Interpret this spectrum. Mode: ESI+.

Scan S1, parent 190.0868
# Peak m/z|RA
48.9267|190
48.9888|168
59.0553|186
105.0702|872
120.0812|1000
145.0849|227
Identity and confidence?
Ion C11H12NO2+, likely [M+H]+ of C11H11NO2; structure open. CE 60.

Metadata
Source: Bacteroides uniformis
MS platform: Thermo Orbitrap Exploris 480
Study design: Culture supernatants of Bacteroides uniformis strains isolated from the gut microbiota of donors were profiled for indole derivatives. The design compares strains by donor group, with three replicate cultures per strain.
Medium: tryptic soy broth
Material: culture supernatant
Strain: strain H2
Run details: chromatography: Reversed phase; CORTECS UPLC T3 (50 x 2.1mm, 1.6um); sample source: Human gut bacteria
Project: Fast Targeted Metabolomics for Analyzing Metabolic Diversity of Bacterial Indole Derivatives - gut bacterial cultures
